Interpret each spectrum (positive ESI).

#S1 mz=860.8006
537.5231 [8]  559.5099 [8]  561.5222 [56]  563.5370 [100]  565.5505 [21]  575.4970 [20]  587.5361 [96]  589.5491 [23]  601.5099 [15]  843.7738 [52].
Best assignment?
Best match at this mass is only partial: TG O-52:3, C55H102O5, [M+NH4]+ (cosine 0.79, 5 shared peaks). Neutral losses: NH3 to 843.7738. Elutes at 10.8 min.

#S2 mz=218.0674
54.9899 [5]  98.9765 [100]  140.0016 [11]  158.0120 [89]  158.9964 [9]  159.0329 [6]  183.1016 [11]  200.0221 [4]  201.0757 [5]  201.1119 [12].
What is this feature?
Likely calcium adduct ion: CaC7H16NO4+. Confidence 0.62. Elutes at 14.8 min.

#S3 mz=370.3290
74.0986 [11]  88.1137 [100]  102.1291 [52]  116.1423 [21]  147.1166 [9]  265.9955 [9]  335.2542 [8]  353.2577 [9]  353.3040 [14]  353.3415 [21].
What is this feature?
Neutral losses: NH3 to 353.3040. By mass alone: 147.1166 C11H15+. Elutes at 12.3 min.

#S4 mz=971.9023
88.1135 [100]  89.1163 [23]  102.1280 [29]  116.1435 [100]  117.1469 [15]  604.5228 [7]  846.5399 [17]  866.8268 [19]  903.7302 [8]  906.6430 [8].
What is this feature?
By mass alone: 116.1435 C7H18N+, 102.1280 C6H16N+. Elutes at 10.2 min.

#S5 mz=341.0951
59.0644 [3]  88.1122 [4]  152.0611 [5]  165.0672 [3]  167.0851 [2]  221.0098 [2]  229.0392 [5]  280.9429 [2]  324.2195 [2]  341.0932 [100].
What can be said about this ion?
Tentative formulas, best first: C18H17N2O3S+ 0.18. By mass alone: 88.1122 C5H14N+. Elutes at 15.5 min.

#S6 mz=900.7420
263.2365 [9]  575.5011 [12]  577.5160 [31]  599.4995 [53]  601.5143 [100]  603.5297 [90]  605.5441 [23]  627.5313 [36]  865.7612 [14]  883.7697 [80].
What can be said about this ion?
Best ion formula, uncertain: C54H103KNO6+. Another ion of the same compound would help confirm this. Elutes at 10.4 min.

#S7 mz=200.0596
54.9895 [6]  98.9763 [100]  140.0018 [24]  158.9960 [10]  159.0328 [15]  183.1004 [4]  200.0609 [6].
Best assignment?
Likely calcium adduct ion: CaC7H14NO3+. Confidence 0.58. Elutes at 12.9 min.

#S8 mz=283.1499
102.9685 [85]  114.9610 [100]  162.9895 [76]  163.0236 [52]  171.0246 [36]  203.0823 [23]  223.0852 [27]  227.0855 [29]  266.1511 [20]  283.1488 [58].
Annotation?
Unknown. Elutes at 18.1 min.

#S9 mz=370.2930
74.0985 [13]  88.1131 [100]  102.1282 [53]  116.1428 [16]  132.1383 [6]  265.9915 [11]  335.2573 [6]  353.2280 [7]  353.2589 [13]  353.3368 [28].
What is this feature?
By mass alone: 132.1383 C7H18NO+, 116.1428 C7H18N+, 102.1282 C6H16N+. Elutes at 16.9 min.

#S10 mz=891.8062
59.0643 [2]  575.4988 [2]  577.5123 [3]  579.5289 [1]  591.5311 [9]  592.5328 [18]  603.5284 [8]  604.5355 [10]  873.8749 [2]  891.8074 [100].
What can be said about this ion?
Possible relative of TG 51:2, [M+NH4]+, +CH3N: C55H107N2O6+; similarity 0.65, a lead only. Elutes at 10.6 min.

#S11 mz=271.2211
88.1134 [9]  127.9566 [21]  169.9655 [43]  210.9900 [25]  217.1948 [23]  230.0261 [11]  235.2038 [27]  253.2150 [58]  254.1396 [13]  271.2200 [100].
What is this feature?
Unknown. Elutes at 15.9 min.

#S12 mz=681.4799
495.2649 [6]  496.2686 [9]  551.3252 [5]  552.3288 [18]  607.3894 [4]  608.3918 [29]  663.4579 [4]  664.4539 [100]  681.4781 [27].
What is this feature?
Tentative formulas, best first: C41H65N2O6+ 0.22. Neutral losses: NH3 to 664.4539. Elutes at 13.1 min.

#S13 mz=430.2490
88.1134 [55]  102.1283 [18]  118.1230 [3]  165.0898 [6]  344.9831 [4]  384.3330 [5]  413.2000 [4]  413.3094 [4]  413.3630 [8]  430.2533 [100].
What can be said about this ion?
By mass alone: 118.1230 C6H16NO+, 102.1283 C6H16N+. Elutes at 14.2 min.

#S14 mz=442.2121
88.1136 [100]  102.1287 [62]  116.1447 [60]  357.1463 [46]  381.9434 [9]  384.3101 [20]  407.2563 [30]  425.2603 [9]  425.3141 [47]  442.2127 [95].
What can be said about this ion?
By mass alone: 102.1287 C6H16N+. Elutes at 12.6 min.

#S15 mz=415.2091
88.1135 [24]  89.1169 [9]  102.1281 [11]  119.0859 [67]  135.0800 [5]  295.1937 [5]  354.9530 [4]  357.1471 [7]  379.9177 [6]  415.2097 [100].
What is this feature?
By mass alone: 119.0859 C9H11+, 102.1281 C6H16N+. Elutes at 12.2 min.

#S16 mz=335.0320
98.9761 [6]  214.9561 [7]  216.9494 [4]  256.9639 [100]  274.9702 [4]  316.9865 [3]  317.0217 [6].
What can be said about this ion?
Reads as inorganic or metal-containing ion. Confidence 0.80. Elutes at 18.3 min.

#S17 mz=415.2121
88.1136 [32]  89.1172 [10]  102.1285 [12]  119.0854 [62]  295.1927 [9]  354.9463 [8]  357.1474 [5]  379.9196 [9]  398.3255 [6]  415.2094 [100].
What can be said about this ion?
By mass alone: 119.0854 C9H11+, 102.1285 C6H16N+. Elutes at 15.4 min.

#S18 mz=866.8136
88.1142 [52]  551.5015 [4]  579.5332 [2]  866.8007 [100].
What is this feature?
Best ion formula, uncertain: C54H108NO6+. Elutes at 10.2 min.

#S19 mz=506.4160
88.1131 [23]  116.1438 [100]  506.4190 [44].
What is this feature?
Tentative formulas, best first: C31H56NO4+ 0.21. By mass alone: 116.1438 C7H18N+. Elutes at 13.1 min.

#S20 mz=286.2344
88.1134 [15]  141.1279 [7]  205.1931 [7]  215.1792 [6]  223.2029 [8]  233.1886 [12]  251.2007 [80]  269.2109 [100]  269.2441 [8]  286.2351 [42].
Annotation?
No annotation. Elutes at 11.1 min.

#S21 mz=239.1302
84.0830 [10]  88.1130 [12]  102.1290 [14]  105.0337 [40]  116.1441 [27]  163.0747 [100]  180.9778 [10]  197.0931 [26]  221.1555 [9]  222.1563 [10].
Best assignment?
Unassigned. Elutes at 15.4 min.

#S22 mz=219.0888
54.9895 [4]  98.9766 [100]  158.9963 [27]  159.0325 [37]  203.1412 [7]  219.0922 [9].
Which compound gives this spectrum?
Reads as metal adduct ion. Confidence 0.71. Elutes at 15.5 min.

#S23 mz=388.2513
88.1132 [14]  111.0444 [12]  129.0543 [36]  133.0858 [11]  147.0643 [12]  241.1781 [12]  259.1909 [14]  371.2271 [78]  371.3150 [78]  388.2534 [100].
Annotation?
Neutral losses: NH3 to 371.2271. By mass alone: 111.0444 C6H7O2+. Elutes at 17.4 min.

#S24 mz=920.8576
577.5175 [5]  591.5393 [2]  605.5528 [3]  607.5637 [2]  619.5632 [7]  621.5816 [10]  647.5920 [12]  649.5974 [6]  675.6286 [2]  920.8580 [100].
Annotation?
Composition C58H114NO6+; not identified further. Likely class: Glycerolipids. Confidence 1.00. Elutes at 11.1 min.
Fragment ions: 577.5175 C37H69O4+; 605.5528 C39H73O4+; 607.5637 C39H75O4+; 619.5632 C40H75O4+; 621.5816 C40H77O4+; 675.6286 C44H83O4+; 920.8580 C58H114NO6+ (precursor)

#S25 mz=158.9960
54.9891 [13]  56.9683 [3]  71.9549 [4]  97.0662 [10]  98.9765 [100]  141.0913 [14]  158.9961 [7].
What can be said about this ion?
Reads as inorganic or metal-containing ion. Confidence 0.80. Elutes at 18.8 min.

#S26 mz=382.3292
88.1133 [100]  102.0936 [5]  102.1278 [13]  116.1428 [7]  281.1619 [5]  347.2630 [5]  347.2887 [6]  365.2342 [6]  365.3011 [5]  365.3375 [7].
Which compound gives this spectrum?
By mass alone: 116.1428 C7H18N+, 102.1278 C6H16N+. Elutes at 16.4 min.

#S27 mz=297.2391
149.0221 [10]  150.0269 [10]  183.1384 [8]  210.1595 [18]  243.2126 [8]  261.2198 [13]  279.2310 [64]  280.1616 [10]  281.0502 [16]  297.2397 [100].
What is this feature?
Neutral losses: 2 H2O to 261.2198. Elutes at 11.7 min.

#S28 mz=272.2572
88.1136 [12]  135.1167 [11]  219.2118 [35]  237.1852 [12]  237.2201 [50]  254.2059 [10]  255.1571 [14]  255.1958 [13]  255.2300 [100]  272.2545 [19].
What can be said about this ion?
Composition C16H34NO2+; not identified further. Another ion of the same compound would help confirm this. Elutes at 18.3 min.

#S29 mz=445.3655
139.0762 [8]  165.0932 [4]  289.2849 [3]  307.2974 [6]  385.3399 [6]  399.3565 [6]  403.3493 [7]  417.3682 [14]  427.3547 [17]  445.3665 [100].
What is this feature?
Neutral losses: H2O to 427.3547. By mass alone: 139.0762 C8H11O2+. Elutes at 10.7 min.

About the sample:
Study design: Glioblastoma stem-like cells (GSC 8-11) were transduced with lentiviral shRNA against ACADM (two hairpins) or a scrambled control to see how lipid levels change when ACADM is knocked down. Each sample was split into four replicates for lipidomics.
Run type: pooled QC
Data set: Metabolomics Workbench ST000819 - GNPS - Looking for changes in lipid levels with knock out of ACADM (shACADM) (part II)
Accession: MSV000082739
